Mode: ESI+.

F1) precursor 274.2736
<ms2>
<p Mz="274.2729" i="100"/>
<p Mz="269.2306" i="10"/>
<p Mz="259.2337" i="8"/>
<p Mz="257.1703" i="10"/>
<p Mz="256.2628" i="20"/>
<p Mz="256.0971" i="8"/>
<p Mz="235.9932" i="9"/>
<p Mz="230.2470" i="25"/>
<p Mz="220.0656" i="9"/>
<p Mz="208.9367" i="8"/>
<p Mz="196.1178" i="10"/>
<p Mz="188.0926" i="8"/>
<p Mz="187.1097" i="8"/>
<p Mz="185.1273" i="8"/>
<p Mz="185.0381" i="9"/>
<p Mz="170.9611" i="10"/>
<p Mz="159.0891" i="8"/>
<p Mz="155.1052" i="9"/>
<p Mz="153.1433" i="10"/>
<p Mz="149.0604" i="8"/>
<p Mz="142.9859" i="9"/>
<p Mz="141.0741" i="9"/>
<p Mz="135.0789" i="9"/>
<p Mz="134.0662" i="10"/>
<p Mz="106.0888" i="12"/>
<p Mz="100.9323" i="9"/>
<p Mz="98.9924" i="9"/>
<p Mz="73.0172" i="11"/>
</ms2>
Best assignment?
Best ion formula, uncertain: C16H36NO2+. RT 2.0 min.

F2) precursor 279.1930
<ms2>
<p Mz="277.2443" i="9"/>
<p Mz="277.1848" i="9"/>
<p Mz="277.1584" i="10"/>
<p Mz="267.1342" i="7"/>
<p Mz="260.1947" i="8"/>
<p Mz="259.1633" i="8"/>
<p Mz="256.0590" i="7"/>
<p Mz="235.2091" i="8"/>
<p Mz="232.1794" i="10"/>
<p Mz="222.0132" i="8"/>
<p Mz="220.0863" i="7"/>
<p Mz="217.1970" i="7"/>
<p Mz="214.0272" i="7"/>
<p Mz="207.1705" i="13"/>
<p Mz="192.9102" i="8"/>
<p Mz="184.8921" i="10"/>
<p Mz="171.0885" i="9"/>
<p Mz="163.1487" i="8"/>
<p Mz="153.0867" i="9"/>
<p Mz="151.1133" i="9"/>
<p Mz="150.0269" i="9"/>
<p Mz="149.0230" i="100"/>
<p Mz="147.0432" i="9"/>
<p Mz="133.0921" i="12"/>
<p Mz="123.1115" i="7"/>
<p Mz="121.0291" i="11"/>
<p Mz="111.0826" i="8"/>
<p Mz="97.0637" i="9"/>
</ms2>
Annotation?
Formula candidates: C17H27O3+ (score 0.16, explains 37%). RT 2.4 min.

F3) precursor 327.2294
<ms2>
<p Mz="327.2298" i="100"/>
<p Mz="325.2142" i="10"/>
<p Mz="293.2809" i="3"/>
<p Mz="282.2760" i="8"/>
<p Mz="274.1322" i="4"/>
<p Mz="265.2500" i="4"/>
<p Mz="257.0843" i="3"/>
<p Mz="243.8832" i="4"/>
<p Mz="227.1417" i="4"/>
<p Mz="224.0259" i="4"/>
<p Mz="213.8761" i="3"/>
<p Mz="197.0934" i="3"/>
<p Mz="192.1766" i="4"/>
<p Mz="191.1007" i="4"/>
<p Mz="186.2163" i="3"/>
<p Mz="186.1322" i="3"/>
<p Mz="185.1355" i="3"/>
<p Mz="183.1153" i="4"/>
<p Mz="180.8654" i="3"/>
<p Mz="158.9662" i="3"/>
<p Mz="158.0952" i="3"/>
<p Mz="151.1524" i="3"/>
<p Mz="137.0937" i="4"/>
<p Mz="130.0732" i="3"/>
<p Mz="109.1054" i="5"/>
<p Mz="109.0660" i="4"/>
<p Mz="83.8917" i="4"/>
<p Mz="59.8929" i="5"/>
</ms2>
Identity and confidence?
Composition C20H32NaO2+; not identified further. This ion alone may not settle the call. RT 2.7 min.

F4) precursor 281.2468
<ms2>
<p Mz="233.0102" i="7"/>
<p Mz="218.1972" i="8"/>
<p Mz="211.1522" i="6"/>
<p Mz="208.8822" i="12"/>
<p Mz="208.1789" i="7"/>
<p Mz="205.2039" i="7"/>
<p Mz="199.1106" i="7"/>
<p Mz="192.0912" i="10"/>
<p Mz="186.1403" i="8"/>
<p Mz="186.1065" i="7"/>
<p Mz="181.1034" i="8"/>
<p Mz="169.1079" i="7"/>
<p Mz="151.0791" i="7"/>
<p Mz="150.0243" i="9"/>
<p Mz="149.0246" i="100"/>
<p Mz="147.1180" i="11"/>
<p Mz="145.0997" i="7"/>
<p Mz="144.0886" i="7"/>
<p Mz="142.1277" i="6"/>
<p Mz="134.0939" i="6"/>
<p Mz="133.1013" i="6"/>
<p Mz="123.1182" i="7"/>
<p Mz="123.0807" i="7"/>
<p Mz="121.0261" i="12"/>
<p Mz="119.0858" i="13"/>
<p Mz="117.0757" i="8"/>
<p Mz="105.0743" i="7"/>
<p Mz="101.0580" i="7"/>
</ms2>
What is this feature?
Fragments with one fitting formula: 123.1182 C9H15+. RT 2.7 min.

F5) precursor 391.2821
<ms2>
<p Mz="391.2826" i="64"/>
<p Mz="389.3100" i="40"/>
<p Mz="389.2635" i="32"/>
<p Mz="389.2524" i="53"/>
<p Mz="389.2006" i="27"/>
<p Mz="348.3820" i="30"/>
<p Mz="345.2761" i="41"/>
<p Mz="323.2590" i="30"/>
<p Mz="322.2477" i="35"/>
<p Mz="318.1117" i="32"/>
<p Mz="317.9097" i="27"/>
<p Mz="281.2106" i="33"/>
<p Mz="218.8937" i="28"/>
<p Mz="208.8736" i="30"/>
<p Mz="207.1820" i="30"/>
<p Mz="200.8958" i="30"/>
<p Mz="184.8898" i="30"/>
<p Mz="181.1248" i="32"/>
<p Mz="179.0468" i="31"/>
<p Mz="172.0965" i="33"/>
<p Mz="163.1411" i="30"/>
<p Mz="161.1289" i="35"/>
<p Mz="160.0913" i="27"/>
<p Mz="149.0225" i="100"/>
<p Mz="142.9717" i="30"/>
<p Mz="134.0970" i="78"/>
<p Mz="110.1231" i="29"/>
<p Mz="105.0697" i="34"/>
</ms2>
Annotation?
Best ion formula, uncertain: C24H39O4+. This scan alone may not settle the call. Much of the strong signal is not assigned to this ion. RT 2.9 min.

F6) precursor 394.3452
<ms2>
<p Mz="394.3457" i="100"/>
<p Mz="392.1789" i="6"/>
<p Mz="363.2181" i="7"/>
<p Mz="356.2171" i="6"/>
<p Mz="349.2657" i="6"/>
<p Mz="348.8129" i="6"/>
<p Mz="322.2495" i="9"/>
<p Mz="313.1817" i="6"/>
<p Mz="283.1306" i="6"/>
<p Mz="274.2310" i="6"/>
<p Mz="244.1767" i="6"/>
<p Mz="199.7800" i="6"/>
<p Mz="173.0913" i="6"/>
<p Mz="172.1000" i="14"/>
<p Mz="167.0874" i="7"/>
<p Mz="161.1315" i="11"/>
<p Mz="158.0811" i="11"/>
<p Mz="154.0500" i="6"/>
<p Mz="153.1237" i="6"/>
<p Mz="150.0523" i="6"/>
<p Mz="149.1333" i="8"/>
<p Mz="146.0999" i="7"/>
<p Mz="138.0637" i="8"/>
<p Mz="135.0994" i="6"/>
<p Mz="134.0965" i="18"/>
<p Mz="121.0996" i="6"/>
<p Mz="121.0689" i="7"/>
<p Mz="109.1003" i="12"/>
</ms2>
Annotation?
Best ion formula, uncertain: C28H44N+. This scan alone may not settle the call. RT 2.9 min.

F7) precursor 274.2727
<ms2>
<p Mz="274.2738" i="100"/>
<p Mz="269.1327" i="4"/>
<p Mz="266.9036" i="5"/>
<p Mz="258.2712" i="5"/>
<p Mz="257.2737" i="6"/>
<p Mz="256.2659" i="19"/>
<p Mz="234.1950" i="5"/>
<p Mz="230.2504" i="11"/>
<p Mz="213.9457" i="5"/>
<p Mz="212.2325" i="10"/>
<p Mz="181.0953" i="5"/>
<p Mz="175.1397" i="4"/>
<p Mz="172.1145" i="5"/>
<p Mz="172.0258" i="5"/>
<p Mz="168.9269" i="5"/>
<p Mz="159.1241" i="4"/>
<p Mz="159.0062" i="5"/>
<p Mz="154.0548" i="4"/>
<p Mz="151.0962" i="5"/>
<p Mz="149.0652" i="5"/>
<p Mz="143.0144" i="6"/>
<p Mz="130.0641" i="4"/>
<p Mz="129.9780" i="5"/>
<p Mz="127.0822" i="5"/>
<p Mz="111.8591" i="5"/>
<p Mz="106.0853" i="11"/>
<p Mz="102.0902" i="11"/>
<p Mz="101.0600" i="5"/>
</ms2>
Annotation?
Best ion formula, uncertain: C16H36NO2+. RT 6.0 min.

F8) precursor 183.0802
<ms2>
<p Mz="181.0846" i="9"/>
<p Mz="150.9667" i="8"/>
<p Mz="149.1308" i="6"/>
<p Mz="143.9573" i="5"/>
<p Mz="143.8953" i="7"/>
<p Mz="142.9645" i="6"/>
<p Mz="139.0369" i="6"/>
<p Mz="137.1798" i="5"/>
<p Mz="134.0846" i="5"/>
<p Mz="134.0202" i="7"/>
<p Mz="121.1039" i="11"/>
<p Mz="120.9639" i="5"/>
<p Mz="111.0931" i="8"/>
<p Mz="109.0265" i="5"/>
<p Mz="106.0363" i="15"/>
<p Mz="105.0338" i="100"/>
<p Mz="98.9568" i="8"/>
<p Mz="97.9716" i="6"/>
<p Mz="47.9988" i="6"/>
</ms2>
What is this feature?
C13H11O+; most likely C13H10O as [M+H]+. No structure assigned. RT 6.3 min.
Fragment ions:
- 105.0338 C7H5O+ (loss of C6H6)
Ranked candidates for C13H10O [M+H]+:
- 43% Benzophenone, O=C(c1ccccc1)c1ccccc1
- 57% none of these

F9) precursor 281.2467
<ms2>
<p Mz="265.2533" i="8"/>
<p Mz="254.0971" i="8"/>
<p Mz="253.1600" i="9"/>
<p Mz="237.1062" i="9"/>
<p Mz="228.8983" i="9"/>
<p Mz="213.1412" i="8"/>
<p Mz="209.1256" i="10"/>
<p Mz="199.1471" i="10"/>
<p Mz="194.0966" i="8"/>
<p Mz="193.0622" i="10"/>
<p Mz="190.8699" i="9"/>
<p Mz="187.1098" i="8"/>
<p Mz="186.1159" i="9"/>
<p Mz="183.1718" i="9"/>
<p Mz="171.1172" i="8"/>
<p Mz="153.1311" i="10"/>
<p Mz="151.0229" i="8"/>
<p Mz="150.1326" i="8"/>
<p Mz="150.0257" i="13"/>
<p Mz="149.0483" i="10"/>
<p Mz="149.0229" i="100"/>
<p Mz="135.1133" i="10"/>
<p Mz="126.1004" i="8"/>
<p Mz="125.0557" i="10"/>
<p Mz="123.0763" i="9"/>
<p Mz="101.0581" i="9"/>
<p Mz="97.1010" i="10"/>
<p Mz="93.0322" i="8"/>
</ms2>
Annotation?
Fragments with one fitting formula: 97.1010 C7H13+. RT 6.7 min.

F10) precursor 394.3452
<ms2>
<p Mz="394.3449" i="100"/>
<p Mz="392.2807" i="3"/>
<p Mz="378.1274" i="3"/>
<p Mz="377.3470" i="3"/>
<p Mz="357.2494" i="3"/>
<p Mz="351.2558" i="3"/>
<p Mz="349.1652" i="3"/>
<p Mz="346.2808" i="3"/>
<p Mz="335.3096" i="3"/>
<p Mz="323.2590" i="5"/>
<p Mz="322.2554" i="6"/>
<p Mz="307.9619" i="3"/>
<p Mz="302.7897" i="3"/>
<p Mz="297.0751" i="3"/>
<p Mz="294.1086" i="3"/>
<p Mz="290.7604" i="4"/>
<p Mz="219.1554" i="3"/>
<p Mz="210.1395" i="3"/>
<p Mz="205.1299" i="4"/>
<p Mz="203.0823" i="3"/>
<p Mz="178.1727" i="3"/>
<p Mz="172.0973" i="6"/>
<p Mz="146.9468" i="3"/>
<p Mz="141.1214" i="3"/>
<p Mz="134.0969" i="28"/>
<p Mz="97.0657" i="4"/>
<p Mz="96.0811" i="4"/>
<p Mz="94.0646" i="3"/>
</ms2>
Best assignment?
[M+H]+ of C28H43N, probably DODPA, CC(C)(C)CC(C)(C)c1ccc(Nc2ccc(C(C)(C)CC(C)(C)C)cc2)cc1. RT 6.9 min.

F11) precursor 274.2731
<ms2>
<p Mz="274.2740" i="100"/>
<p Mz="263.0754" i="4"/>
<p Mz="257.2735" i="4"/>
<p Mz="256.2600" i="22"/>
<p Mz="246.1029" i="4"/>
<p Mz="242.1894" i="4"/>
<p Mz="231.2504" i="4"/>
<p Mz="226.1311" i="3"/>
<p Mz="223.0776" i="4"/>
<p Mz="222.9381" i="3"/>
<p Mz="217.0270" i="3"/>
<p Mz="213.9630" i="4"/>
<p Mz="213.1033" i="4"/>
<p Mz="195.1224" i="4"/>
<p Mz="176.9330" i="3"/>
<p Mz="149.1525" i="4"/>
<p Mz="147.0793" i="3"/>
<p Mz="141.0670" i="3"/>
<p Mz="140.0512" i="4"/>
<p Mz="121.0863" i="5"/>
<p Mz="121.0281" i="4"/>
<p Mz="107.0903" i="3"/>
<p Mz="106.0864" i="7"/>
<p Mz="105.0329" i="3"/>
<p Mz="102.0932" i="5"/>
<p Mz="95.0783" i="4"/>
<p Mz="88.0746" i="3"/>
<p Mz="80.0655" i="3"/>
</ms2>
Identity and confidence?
Best ion formula, uncertain: C16H36NO2+. RT 10.0 min.

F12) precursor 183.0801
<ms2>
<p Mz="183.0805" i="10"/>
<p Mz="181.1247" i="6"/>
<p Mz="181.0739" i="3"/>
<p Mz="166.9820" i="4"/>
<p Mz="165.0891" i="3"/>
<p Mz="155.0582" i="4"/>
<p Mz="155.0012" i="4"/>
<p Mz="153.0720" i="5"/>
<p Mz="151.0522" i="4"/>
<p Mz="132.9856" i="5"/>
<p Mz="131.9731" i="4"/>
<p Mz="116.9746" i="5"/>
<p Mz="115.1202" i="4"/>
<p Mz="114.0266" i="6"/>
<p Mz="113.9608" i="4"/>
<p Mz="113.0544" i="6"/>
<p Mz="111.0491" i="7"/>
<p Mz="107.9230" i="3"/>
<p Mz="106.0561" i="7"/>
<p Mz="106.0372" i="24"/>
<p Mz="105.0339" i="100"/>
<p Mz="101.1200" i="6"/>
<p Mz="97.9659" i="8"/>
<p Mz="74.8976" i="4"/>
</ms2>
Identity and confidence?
C13H11O+; most likely C13H10O as [M+H]+. No structure assigned. This scan alone may not settle the call. RT 10.2 min.
Fragment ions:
- 105.0339 C7H5O+ (loss of C6H6)
- 183.0805 C13H11O+ precursor
Ranked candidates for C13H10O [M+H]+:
- 35% Benzophenone, O=C(c1ccccc1)c1ccccc1
- 65% none of these

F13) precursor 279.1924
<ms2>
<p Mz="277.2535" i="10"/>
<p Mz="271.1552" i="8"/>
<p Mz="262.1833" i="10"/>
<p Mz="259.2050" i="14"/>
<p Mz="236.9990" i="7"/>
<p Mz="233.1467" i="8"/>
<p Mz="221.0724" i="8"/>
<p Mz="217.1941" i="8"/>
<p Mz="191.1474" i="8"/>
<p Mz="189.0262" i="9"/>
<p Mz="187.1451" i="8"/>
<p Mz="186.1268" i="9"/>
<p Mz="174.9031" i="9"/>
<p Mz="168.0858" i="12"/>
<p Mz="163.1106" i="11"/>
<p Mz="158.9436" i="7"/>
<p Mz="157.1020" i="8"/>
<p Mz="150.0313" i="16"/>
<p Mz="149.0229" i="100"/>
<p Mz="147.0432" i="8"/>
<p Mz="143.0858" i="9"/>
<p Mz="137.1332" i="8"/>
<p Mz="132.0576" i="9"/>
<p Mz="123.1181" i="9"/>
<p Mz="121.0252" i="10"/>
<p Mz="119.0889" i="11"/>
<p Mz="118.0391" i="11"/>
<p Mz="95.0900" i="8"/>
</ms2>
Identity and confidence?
Fragments with one fitting formula: 137.1332 C10H17+, 123.1181 C9H15+. Formula candidates: C17H27O3+ (score 0.11, explains 50%). RT 10.4 min.

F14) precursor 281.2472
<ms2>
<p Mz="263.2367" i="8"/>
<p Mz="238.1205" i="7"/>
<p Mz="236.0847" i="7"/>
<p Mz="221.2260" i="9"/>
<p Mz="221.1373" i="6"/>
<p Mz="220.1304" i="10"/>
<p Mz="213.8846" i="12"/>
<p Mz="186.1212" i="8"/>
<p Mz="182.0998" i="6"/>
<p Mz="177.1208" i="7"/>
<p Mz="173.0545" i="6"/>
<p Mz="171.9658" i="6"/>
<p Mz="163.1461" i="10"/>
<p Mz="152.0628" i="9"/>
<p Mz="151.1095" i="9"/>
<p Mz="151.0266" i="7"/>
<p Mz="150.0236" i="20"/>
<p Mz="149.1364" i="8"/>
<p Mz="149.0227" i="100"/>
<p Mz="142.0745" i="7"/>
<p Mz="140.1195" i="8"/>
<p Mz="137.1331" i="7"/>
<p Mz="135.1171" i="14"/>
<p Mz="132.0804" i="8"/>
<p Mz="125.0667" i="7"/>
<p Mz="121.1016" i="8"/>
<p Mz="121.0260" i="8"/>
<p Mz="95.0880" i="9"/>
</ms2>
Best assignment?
Best ion formula, uncertain: C18H33O2+. Much of the strong signal is not assigned to this ion. RT 10.7 min.

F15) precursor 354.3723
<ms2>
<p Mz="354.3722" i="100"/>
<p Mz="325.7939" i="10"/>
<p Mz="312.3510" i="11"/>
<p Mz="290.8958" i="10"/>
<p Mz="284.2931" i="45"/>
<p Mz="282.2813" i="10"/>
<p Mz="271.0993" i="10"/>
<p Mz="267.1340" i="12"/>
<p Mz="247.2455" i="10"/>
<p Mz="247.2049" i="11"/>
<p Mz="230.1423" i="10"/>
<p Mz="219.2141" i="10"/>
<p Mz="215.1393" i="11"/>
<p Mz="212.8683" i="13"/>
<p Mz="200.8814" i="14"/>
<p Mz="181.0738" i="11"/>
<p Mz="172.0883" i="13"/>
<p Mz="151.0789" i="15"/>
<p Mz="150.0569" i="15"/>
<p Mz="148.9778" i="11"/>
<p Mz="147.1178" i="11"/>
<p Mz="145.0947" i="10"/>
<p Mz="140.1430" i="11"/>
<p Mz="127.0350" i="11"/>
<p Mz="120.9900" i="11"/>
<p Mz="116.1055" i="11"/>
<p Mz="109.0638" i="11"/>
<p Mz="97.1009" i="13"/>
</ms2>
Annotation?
Fragments with one fitting formula: 140.1430 C9H18N+, 97.1009 C7H13+. RT 11.1 min.

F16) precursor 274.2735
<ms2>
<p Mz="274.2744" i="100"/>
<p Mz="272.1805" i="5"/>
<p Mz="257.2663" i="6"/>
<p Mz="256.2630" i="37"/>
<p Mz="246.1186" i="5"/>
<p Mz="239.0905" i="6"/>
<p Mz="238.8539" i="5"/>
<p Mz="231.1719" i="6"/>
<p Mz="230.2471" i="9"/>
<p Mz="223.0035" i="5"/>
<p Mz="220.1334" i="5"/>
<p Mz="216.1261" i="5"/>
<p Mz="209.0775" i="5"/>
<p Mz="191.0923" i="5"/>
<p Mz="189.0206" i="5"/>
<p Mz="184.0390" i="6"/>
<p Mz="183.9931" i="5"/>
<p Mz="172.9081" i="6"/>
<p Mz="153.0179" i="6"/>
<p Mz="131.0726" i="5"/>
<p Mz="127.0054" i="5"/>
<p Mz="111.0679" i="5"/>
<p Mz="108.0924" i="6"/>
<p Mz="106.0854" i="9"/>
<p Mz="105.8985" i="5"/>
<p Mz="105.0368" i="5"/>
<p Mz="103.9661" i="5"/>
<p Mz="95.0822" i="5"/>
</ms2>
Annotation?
Best ion formula, uncertain: C16H36NO2+. RT 14.0 min.

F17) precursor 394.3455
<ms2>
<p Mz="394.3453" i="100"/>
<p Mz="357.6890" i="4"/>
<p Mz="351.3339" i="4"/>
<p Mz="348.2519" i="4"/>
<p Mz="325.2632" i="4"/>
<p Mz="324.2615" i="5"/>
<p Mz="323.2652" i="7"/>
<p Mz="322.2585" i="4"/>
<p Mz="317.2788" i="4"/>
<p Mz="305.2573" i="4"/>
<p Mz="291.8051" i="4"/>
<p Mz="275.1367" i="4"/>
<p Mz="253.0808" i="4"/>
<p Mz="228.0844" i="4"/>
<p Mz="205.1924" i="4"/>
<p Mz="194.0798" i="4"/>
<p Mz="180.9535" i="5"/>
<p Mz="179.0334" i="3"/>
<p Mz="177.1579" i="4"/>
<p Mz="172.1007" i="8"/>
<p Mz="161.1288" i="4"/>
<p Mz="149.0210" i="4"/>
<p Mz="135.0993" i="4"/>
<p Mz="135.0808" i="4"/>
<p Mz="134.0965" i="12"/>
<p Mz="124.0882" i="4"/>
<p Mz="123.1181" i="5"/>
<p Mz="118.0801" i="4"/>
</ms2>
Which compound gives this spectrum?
Best ion formula, uncertain: C28H44N+. This scan alone may not settle the call. RT 14.9 min.

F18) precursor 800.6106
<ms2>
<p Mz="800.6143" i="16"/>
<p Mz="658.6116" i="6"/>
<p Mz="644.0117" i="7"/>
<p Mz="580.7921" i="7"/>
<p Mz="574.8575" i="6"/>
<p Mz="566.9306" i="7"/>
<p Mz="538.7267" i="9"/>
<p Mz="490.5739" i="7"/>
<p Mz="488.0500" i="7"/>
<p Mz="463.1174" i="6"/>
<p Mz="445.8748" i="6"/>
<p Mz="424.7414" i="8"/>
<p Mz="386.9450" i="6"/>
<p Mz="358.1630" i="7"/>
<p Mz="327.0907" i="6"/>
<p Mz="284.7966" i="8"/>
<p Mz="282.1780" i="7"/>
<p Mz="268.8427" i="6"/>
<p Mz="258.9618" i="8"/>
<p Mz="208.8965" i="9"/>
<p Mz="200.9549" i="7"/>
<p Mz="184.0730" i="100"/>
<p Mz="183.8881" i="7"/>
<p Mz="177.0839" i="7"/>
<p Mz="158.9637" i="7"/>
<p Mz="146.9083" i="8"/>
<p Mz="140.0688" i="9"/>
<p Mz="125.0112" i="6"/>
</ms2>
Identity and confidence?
Best ion formula, uncertain: C45H87NO8P+. RT 15.4 min.
Fragment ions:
- 140.0688 C7H10NO2+
- 184.0730 C5H15NO4P+
- 800.6143 C45H87NO8P+ precursor

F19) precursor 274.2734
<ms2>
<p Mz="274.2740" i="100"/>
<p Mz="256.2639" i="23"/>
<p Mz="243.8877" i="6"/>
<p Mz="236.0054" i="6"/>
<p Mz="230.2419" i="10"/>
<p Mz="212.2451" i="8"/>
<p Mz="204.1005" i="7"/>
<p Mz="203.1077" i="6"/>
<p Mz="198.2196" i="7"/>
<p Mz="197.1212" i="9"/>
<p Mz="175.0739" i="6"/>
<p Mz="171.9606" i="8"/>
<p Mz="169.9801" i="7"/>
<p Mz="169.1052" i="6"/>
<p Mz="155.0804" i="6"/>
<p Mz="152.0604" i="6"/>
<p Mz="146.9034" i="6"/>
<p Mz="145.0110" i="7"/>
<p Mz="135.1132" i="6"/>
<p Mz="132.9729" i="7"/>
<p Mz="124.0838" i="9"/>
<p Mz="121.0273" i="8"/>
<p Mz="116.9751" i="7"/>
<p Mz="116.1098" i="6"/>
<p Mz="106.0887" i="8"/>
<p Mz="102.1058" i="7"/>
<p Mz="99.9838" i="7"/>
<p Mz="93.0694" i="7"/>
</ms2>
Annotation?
Best ion formula, uncertain: C16H36NO2+. RT 18.0 min.

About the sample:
Mass spectrometer: maXis
Run type: blank
Study: Cave Bacteria Metabolic Profiling
Tags: Cave Bacteria
MassIVE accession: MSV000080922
